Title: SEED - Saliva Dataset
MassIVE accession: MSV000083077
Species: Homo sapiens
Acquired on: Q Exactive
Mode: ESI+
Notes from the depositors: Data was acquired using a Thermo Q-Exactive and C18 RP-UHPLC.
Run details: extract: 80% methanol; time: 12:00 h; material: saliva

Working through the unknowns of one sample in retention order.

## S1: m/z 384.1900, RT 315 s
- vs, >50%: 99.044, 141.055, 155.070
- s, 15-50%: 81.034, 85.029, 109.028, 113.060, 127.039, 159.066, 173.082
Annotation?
Small ions: 159.066 C7H11O4+, 155.070 C8H11O3+, 141.055 C7H9O3+, 127.039 C6H7O3+, 113.060 C6H9O2+, 109.028 C6H5O2+, 99.044 C5H7O2+, 85.029 C4H5O2+, 81.034 C5H5O+.

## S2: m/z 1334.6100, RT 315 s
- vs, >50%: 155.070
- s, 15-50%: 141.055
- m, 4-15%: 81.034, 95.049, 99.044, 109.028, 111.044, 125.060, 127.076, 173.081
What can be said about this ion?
Small ions: 155.070 C8H11O3+, 141.055 C7H9O3+, 127.076 C7H11O2+, 125.060 C7H9O2+, 111.044 C6H7O2+, 109.028 C6H5O2+, 99.044 C5H7O2+, 95.049 C6H7O+, 81.034 C5H5O+.

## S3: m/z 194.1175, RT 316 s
- vs, >50%: 135.044 [C8H7O2+ loss of C3H9N], 194.118 [C11H16NO2+ (precursor)]
- s, 15-50%: 58.066 [C3H8N+]
- m, 4-15%: 111.968
- w, <4%: 71.952, 81.070 [C6H9+], 89.060, 105.070 [C8H9+ loss of C3H7NO2], 107.049 [C7H7O+ loss of C4H9NO], 129.979
Identity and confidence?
Tentatively (4-carboxyphenyl)methyl-trimethylazanium, C[N+](C)(C)Cc1ccc(C(=O)O)cc1 (C11H16NO2, [M]+).
Structure candidates for C11H16NO2 [M]+, most likely first: (4-carboxyphenyl)methyl-trimethylazanium, C[N+](C)(C)Cc1ccc(C(=O)O)cc1 (0.54) | (3-carboxyphenyl)methyl-trimethylazanium, C[N+](C)(C)Cc1cccc(C(=O)O)c1 (0.06) | other (0.40)

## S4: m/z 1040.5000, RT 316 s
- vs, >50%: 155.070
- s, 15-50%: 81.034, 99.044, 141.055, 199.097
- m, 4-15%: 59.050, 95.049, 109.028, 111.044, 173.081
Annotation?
Small ions: 155.070 C8H11O3+, 141.055 C7H9O3+, 111.044 C6H7O2+, 109.028 C6H5O2+, 99.044 C5H7O2+, 95.049 C6H7O+, 81.034 C5H5O+, 59.050 C3H7O+.

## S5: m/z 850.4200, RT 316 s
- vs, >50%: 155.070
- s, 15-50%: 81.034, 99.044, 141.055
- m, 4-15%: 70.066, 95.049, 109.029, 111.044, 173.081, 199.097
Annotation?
Small ions: 173.081 C8H13O4+, 155.070 C8H11O3+, 141.055 C7H9O3+, 111.044 C6H7O2+, 109.029 C6H5O2+, 99.044 C5H7O2+, 95.049 C6H7O+, 81.034 C5H5O+, 70.066 C4H8N+.

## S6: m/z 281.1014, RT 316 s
- vs, >50%: 139.039 [C7H7O3+], 281.102 [C14H17O6+ (precursor)]
- s, 15-50%: 81.034 [C5H5O+], 109.028 [C6H5O2+], 111.044 [C6H7O2+], 141.055 [C7H9O3+]
- m, 4-15%: 81.070 [C6H9+], 95.049 [C6H7O+], 161.060 [C10H9O2+], 249.076 [C13H13O5+ loss of CH4O]
Annotation?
Best ion formula, uncertain: C14H17O6+.

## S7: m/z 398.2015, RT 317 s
- vs, >50%: 155.070 [C8H11O3+]
- s, 15-50%: 81.034 [C5H5O+], 85.029 [C4H5O2+], 87.044 [C4H7O2+], 95.049 [C6H7O+], 99.044 [C5H7O2+], 113.060 [C6H9O2+], 127.076 [C7H11O2+], 141.055 [C7H9O3+], 173.081 [C8H13O4+]
Best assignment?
Ion C16H32NO10+, likely [M+NH4]+ of C16H28O10; structure open.

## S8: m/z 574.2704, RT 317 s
- vs, >50%: 155.070 [C8H11O3+]
- s, 15-50%: 99.044 [C5H7O2+], 141.055 [C7H9O3+], 173.081 [C8H13O4+]
- m, 4-15%: 81.034 [C5H5O+], 95.049 [C6H7O+], 109.028 [C6H5O2+], 111.044 [C6H7O2+], 127.039 [C6H7O3+], 159.065 [C7H11O4+]
Which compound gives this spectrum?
Ion C23H44NO15+, likely [M+NH4]+ of C23H40O15; structure open.

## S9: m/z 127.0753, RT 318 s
- vs, >50%: 95.049 [C6H7O+ loss of CH4O], 127.075 [C7H11O2+ (precursor)]
- s, 15-50%: 81.034 [C5H5O+ loss of C2H6O]
- m, 4-15%: 67.055 [C5H7+ loss of C2H4O2], 97.065 [C6H9O+ loss of CH2O]
- w, <4%: 53.039 [C4H5+ loss of C3H6O2], 65.039 [C5H5+ loss of C2H6O2], 71.049 [C4H7O+ loss of C3H4O], 109.028, 112.052
Which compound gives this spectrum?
Ion C7H11O2+, likely [M+H]+ of C7H10O2; structure open.

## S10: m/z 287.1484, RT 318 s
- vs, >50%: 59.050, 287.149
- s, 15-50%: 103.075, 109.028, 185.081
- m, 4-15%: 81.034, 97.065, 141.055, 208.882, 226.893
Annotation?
Tentative formulas, best first: C14H23O6+ (73% of fragment height). Small ions: 141.055 C7H9O3+, 109.028 C6H5O2+, 103.075 C5H11O2+, 97.065 C6H9O+, 81.034 C5H5O+, 59.050 C3H7O+.

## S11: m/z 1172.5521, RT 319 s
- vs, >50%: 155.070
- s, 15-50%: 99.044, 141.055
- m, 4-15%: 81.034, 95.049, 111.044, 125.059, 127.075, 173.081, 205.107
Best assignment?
Small ions: 155.070 C8H11O3+, 141.055 C7H9O3+, 127.075 C7H11O2+, 111.044 C6H7O2+, 99.044 C5H7O2+, 95.049 C6H7O+, 81.034 C5H5O+.

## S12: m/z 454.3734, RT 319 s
- vs, >50%: 89.060 [C4H9O2+], 133.086 [C6H13O3+]
- s, 15-50%: 69.070 [C5H9+], 97.101 [C7H13+], 239.148 [C10H23O6+], 419.337 [C23H47O6+ loss of H2O + NH3]
- m, 4-15%: 83.086 [C6H11+], 95.085 [C7H11+], 111.117 [C8H15+], 177.113 [C8H17O4+]
Best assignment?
Ion C23H52NO7+, likely [M+NH4]+ of C23H48O7; structure open.

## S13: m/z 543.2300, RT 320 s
- vs, >50%: 155.070 [C8H11O3+]
- s, 15-50%: 85.029 [C4H5O2+], 89.060 [C4H9O2+], 95.049 [C6H7O+], 99.044 [C5H7O2+], 109.029 [C6H5O2+], 133.086 [C6H13O3+], 141.055 [C7H9O3+], 159.065 [C7H11O4+]
- m, 4-15%: 125.060 [C7H9O2+]
Which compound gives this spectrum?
Best ion formula, uncertain: C22H39O15+. Another ion of the same compound would help confirm this.

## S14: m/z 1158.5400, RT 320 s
- vs, >50%: 155.070 [C8H11O3+]
- s, 15-50%: 99.044 [C5H7O2+], 141.055 [C7H9O3+]
- m, 4-15%: 70.065, 95.049 [C6H7O+], 109.028 [C6H5O2+], 111.044 [C6H7O2+], 125.060 [C7H9O2+], 173.081 [C8H13O4+], 205.107 [C9H17O5+]
Best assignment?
Best ion formula, uncertain: C48H88NO30+.
Structure candidates for C48H84O30 [M+NH4]+, most likely first: COCC1OC2OC3C(COC)OC(OC4C(COC)OC(OC5C(COC)OC(OC6C(COC)OC(OC7C(COC)OC(OC1C(O)C2OC)C(OC)C7O)C(OC)C6O)C(OC)C5O)C(OC)C4O)C(OC)C3O (0.30) | COC1C2OC(CO)C(OC3OC(CO)C(OC4OC(CO)C(OC5OC(CO)C(OC6OC(CO)C(OC7OC(CO)C(O2)C(OC)C7OC)C(OC)C6OC)C(OC)C5OC)C(OC)C4OC)C(OC)C3OC)C1OC (0.08) | other (0.62)

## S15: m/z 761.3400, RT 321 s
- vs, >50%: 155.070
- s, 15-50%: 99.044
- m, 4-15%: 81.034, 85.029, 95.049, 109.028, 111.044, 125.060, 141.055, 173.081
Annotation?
Small ions: 155.070 C8H11O3+, 141.055 C7H9O3+, 125.060 C7H9O2+, 111.044 C6H7O2+, 99.044 C5H7O2+, 95.049 C6H7O+, 85.029 C4H5O2+, 81.034 C5H5O+.

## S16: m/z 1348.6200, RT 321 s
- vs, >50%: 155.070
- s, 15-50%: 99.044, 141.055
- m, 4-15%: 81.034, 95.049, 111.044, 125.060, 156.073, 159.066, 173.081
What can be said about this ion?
Small ions: 155.070 C8H11O3+, 141.055 C7H9O3+, 125.060 C7H9O2+, 111.044 C6H7O2+, 99.044 C5H7O2+, 95.049 C6H7O+, 81.034 C5H5O+.

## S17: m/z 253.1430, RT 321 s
- vs, >50%: 225.149 [C13H21O3+ loss of CO], 253.143 [C14H21O4+ (precursor)]
- m, 4-15%: 57.070 [C4H9+], 81.034 [C5H5O+], 95.086 [C7H11+], 105.070 [C8H9+], 109.029 [C6H5O2+], 109.101 [C8H13+], 111.044 [C6H7O2+], 221.081
What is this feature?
Best ion formula, uncertain: C14H21O4+.
Structure candidates for C14H20O4 [M+H]+, most likely first: 4-hydroxy-6-(2-oxononyl)pyran-2-one, CCCCCCCC(=O)Cc1cc(O)cc(=O)o1 (0.09) | CCCCCCCc1cc(OC)c(C=O)c(=O)o1 (in silico) (0.06) | CCCCCCCCc1cc(O)c(C=O)c(=O)o1 (in silico) (0.04) | other (0.81)

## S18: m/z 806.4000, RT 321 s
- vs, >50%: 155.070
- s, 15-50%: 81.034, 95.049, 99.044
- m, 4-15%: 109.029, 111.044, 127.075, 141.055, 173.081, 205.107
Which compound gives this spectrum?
Small ions: 173.081 C8H13O4+, 155.070 C8H11O3+, 141.055 C7H9O3+, 127.075 C7H11O2+, 111.044 C6H7O2+, 109.029 C6H5O2+, 99.044 C5H7O2+, 95.049 C6H7O+, 81.034 C5H5O+.

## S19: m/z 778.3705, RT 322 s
- vs, >50%: 155.070 [C8H11O3+]
- s, 15-50%: 99.044 [C5H7O2+], 141.055 [C7H9O3+]
- m, 4-15%: 81.034 [C5H5O+], 95.049 [C6H7O+], 109.029 [C6H5O2+], 111.044 [C6H7O2+], 125.060 [C7H9O2+], 127.075 [C7H11O2+], 173.081 [C8H13O4+]
What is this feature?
Best ion formula, uncertain: C32H60NO20+.

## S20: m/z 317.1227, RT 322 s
- vs, >50%: 81.034 [C5H5O+], 109.028 [C6H5O2+], 141.055 [C7H9O3+]
- s, 15-50%: 69.034 [C4H5O+], 85.029 [C4H5O2+], 99.044 [C5H7O2+], 111.044 [C6H7O2+], 113.060 [C6H9O2+], 127.039 [C6H7O3+], 317.122 [C14H21O8+ (precursor)]
What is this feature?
Best ion formula, uncertain: C14H21O8+.

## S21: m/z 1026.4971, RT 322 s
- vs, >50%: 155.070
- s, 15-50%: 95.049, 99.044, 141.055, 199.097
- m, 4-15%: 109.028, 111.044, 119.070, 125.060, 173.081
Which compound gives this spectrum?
Small ions: 155.070 C8H11O3+, 141.055 C7H9O3+, 125.060 C7H9O2+, 119.070 C5H11O3+, 111.044 C6H7O2+, 109.028 C6H5O2+, 99.044 C5H7O2+, 95.049 C6H7O+.

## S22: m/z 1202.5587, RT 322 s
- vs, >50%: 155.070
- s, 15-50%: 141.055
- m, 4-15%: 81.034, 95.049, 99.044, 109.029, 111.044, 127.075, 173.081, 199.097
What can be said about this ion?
Small ions: 173.081 C8H13O4+, 155.070 C8H11O3+, 141.055 C7H9O3+, 127.075 C7H11O2+, 111.044 C6H7O2+, 109.029 C6H5O2+, 99.044 C5H7O2+, 95.049 C6H7O+, 81.034 C5H5O+.

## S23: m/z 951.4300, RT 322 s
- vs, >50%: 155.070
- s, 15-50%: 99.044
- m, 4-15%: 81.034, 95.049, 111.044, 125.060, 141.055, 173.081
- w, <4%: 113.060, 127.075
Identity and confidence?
Small ions: 155.070 C8H11O3+, 141.055 C7H9O3+, 125.060 C7H9O2+, 111.044 C6H7O2+, 99.044 C5H7O2+, 95.049 C6H7O+.

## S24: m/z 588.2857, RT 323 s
- vs, >50%: 155.070 [C8H11O3+]
- s, 15-50%: 99.044 [C5H7O2+], 141.055 [C7H9O3+]
- m, 4-15%: 81.034 [C5H5O+], 95.049 [C6H7O+], 109.028 [C6H5O2+], 111.044 [C6H7O2+], 113.060 [C6H9O2+], 125.060 [C7H9O2+], 173.081 [C8H13O4+]
What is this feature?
Best ion formula, uncertain: C24H46NO15+. Another ion of the same compound would help confirm this.

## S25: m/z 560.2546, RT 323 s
- vs, >50%: 155.070 [C8H11O3+]
- s, 15-50%: 85.029 [C4H5O2+], 95.049 [C6H7O+], 99.044 [C5H7O2+], 109.028 [C6H5O2+], 141.054 [C7H9O3+], 159.065 [C7H11O4+]
- m, 4-15%: 75.044 [C3H7O2+], 113.060 [C6H9O2+], 173.080
What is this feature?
Ion C22H42NO15+, likely [M+NH4]+ of C22H38O15; structure open.

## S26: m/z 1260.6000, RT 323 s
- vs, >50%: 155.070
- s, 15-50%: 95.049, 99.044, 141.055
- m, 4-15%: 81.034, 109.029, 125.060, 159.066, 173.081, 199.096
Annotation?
Small ions: 155.070 C8H11O3+, 141.055 C7H9O3+, 125.060 C7H9O2+, 109.029 C6H5O2+, 99.044 C5H7O2+, 95.049 C6H7O+, 81.034 C5H5O+.

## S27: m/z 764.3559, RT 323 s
- vs, >50%: 155.070 [C8H11O3+]
- s, 15-50%: 99.044 [C5H7O2+], 141.055 [C7H9O3+]
- m, 4-15%: 81.034 [C5H5O+], 85.029 [C4H5O2+], 95.049 [C6H7O+], 109.029 [C6H5O2+], 111.044 [C6H7O2+], 125.060 [C7H9O2+], 173.081 [C8H13O4+]
Identity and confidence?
Ion C31H58NO20+, likely [M+NH4]+ of C31H54O20; structure open.

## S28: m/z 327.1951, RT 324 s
- vs, >50%: 159.081 [C11H11O+], 327.196 [C21H27O3+ (precursor)]
- s, 15-50%: 267.174 [C19H23O+ loss of C2H4O2]
- m, 4-15%: 75.044 [C3H7O2+], 111.044 [C6H7O2+], 139.039 [C7H7O3+], 153.055 [C8H9O3+], 160.084, 185.096 [C13H13O+], 252.151 [C18H20O+•]
Which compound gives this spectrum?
Best ion formula, uncertain: C21H27O3+.
Structure candidates, most likely first: C#CCOc1ccc2c(c1)C1(C)CCCC(C)(C(=O)OC)C1CC2 as [M+H]+ (0.07) | Benthaminin 1, COC(=O)C1(C)CCCC2(C)c3cc4occc4c(C)c3CCC12 as [M+H]+ (0.06) | C=C(C)c1ccc2c(c1)C(=O)CC1C(C)(C(=O)OC)CCCC21C as [M+H]+ (in silico) (0.06) | Methyl 15-hydroxy-7-oxodehydroabietate, COC(=O)C1(C)CCCC2(C)c3ccc(C(C)(C)O)cc3C(=O)CC12 as [M+H-H2O]+ (0.06) | COC(=O)C1(C)CCCC2(C)c3ccc(C=CC=O)cc3CCC12 as [M+H]+ (0.04) | other (0.71)

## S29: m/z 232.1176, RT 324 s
- vs, >50%: 96.044 [C5H6NO+], 126.055 [C6H8NO2+], 140.071 [C7H10NO2+ loss of C3H8O3], 168.066 [C8H10NO3+ loss of C2H8O2], 232.118 [C10H18NO5+ (precursor)]
- s, 15-50%: 68.050 [C4H6N+], 98.060 [C5H8NO+], 127.075 [C7H11O2+], 141.055 [C7H9O3+ loss of C3H9NO2], 173.081 [C8H13O4+ loss of C2H5NO]
What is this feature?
Best ion formula, uncertain: C10H18NO5+.

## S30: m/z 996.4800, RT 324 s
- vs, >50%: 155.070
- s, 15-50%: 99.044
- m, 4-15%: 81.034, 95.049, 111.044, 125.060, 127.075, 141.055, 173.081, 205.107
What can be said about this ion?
Small ions: 155.070 C8H11O3+, 141.055 C7H9O3+, 127.075 C7H11O2+, 125.060 C7H9O2+, 111.044 C6H7O2+, 99.044 C5H7O2+, 95.049 C6H7O+, 81.034 C5H5O+.

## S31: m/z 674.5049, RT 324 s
- vs, >50%: 89.060 [C4H9O2+]
- s, 15-50%: 133.086 [C6H13O3+]
- m, 4-15%: 59.049 [C3H7O+], 69.070 [C5H9+], 83.086 [C6H11+], 95.086 [C7H11+], 97.101 [C7H13+], 109.101 [C8H13+], 177.112 [C8H17O4+], 445.530
What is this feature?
Tentatively CCCCCCCCCCCOCCOCCOCCOCCOCCOCCOCCOCCOCCOCCOCCO or a related isomer (C33H68O12, [M+NH4]+).

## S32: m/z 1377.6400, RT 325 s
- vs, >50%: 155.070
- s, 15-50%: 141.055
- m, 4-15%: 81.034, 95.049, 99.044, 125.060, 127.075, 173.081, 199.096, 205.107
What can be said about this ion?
Small ions: 155.070 C8H11O3+, 141.055 C7H9O3+, 127.075 C7H11O2+, 125.060 C7H9O2+, 99.044 C5H7O2+, 95.049 C6H7O+, 81.034 C5H5O+.

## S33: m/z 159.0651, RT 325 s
- vs, >50%: 69.034 [C4H5O+ loss of C3H6O3], 81.034 [C5H5O+ loss of C2H6O3], 85.029 [C4H5O2+ loss of C3H6O2], 99.044 [C5H7O2+ loss of C2H4O2], 117.960, 127.039 [C6H7O3+ loss of CH4O], 159.065 [C7H11O4+ (precursor)]
- s, 15-50%: 71.049 [C4H7O+ loss of C3H4O3], 97.028 [C5H5O2+ loss of C2H6O2], 109.028 [C6H5O2+ loss of CH6O2]
Best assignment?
Ion C7H11O4+, likely [M+H]+ of C7H10O4; structure open.

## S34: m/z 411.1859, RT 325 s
- vs, >50%: 99.044 [C5H7O2+], 141.055 [C7H9O3+], 155.070 [C8H11O3+]
- s, 15-50%: 59.050 [C3H7O+], 81.034 [C5H5O+], 85.028 [C4H5O2+], 87.044 [C4H7O2+], 95.049 [C6H7O+], 109.029 [C6H5O2+], 111.044 [C6H7O2+]
Which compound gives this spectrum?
Best ion formula, uncertain: C17H31O11+.
